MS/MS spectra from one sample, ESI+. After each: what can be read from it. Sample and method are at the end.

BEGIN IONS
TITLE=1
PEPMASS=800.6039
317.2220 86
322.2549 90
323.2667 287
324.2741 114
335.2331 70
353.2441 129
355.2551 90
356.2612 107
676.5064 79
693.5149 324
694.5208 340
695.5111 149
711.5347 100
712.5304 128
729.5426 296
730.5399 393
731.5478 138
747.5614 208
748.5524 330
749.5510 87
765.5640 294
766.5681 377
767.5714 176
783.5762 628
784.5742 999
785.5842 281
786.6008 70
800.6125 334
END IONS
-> Neutral losses: NH3 to 783.5762, H2O + NH3 to 765.5640. Eluted at 29.3 min.

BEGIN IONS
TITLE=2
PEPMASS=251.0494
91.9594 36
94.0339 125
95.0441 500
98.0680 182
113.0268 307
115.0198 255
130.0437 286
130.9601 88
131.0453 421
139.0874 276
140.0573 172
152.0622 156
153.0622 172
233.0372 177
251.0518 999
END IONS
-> Neutral losses: H2O to 233.0372. Candidate ion formulas, none certain: C11H11N2O3S+ (67% of fragment height). Eluted at 29.5 min.

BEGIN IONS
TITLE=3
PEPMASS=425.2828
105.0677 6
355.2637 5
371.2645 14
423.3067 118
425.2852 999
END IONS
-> Best ion formula, uncertain: C22H42NaO6+. This ion alone may not settle the call. Eluted at 29.7 min.

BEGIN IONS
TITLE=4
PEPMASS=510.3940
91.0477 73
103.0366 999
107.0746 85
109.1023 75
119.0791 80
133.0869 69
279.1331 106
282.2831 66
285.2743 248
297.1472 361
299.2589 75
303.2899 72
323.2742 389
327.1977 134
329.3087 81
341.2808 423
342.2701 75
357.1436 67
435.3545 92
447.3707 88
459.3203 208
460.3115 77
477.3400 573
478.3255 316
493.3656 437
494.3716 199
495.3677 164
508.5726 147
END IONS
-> Neutral losses: NH3 to 493.3656. Low-mass fragments fit 119.0791 C4H11N2O2+, 109.1023 C8H13+, 103.0366 C4H7O3+. Eluted at 30.0 min.

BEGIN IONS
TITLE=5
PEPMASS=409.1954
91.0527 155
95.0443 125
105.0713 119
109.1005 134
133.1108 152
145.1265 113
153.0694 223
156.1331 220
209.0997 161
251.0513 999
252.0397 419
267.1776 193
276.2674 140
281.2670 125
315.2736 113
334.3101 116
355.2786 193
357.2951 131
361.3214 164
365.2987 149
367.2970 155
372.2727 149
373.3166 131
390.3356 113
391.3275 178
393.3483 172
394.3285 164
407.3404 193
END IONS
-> Unknown. Eluted at 30.1 min.

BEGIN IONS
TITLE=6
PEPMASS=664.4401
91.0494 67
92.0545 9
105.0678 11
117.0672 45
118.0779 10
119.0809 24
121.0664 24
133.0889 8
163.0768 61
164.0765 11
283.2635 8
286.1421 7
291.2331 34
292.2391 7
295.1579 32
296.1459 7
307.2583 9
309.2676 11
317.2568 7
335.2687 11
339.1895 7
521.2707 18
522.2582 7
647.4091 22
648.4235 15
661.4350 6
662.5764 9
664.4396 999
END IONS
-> Best ion formula, uncertain: C37H62NO9+. Eluted at 30.3 min.

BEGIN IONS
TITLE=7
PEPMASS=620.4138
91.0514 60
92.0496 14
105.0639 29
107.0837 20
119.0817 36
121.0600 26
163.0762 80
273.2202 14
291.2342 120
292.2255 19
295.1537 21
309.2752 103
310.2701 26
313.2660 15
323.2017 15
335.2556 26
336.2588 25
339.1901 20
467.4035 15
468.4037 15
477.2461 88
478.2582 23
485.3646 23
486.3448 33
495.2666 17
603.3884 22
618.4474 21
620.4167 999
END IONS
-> Neutral losses: NH3 to 603.3884. Low-mass fragments fit 105.0639 C3H9N2O2+. Eluted at 30.4 min.

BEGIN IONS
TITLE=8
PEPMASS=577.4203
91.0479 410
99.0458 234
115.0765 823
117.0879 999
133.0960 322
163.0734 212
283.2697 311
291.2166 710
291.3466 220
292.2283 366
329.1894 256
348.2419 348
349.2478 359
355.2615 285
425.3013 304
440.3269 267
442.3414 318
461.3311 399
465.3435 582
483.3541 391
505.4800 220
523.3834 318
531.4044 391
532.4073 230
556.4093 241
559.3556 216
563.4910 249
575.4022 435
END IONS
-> Neutral losses: 3 H2O to 523.3834. Low-mass fragments fit 115.0765 C6H11O2+. Eluted at 30.4 min.

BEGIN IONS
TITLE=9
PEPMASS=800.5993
273.1765 46
291.7137 66
292.7112 43
355.2622 999 C24H35O2+
355.3940 62 C24H51O+
356.2691 498
357.2737 137
358.2802 175
373.2734 224 C24H37O3+
374.2692 51 C23H36NO3+
413.2774 100 C30H37O+
429.2587 62
525.3738 57 C30H53O7+
629.2283 42
729.5203 87 C44H73O8+ (loss of C4H9N)
730.5410 107 C47H72NO5+ (loss of CH10O3)
731.5438 47
747.5469 124 C48H75O6+ (loss of 2 H2O + NH3)
748.5532 203 C47H74NO6+ (loss of CH8O2)
749.5579 84
765.5671 236 C48H77O7+ (loss of H2O + NH3)
766.5780 334
767.5909 85
783.5660 194 C48H79O8+ (loss of NH3)
784.5707 174 C47H78NO8+ (loss of CH4)
785.6066 56
787.5712 55
800.5961 369 C48H82NO8+ precursor
END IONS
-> Best ion formula, uncertain: C48H82NO8+. Eluted at 30.7 min.

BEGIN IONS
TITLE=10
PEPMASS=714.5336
101.0574 18
115.0780 22
133.0874 15
282.2763 21
283.2626 999 C18H35O2+
284.2632 331
285.2640 32
290.7284 16
292.2261 15
309.1825 24
316.1115 25
321.7354 22
372.3050 15
401.3103 16
411.3517 15
415.3434 45
487.3147 14
503.3129 37
611.4801 17
653.4651 14
694.6601 25
696.3236 15
697.5024 231 C36H73O12+ (loss of NH3)
698.5161 121
699.5198 32
711.4617 17
712.6217 37
714.5348 580 C36H76NO12+ precursor
END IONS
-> [M+NH4]+ of C36H72O12; a weak lead is CCCCCCCCCCCCCCCC(=O)OCCOCCOCCOCCOCCOCCOCCOCCOCCOCCO or something close to it. Eluted at 31.0 min.
Ranked candidates for C36H72O12 [M+NH4]+: CCCCCCCCCCCCCCCC(=O)OCCOCCOCCOCCOCCOCCOCCOCCOCCOCCO (67%) | not listed (33%)

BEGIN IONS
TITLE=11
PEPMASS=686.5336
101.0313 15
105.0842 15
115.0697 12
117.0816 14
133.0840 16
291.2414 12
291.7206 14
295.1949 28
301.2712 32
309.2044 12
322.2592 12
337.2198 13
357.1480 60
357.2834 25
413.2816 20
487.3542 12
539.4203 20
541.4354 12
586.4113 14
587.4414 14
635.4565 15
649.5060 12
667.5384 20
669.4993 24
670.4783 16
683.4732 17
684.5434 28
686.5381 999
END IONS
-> Neutral losses: NH3 to 669.4993. Eluted at 31.1 min.

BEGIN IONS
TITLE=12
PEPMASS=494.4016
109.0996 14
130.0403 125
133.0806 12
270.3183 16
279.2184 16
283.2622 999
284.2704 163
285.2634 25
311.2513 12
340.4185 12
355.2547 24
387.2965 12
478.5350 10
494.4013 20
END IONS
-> Composition C26H56NO7+; not identified further. Some main peaks are unassigned, so the spectrum may be mixed. Eluted at 31.4 min.

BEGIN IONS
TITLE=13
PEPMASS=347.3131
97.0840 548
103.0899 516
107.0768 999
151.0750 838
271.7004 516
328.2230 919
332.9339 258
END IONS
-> Best ion formula, uncertain: C20H43O4+. This ion alone may not settle the call. Some main peaks are unassigned, so the spectrum may be mixed. Eluted at 31.7 min.

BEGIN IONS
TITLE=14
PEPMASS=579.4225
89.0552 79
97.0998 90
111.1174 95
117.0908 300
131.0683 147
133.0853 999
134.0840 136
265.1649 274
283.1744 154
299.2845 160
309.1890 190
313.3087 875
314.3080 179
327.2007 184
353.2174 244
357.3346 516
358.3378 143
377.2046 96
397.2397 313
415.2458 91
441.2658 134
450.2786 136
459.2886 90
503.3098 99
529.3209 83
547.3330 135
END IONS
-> Low-mass fragments fit 111.1174 C8H15+, 97.0998 C7H13+. Eluted at 32.0 min.

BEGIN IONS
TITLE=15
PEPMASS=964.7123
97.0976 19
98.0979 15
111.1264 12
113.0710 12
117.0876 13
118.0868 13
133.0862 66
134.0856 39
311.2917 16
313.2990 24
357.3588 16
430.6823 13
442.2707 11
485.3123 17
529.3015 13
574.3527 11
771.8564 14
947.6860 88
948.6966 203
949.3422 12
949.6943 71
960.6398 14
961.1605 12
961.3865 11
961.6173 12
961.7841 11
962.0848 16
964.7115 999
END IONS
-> Neutral losses: NH3 to 947.6860. Low-mass fragments fit 118.0868 C5H12NO2+, 113.0710 C5H9N2O+. Eluted at 32.4 min.

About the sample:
Sample origin: Bacteria (unidentified marine isolate)
MS platform: micrOTOF-Q II
Method: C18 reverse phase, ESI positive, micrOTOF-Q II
Medium: A1 liquid medium
Material: bacterial culture extract
Insecticidal activity class: C
Extract: ethyl acetate
Study: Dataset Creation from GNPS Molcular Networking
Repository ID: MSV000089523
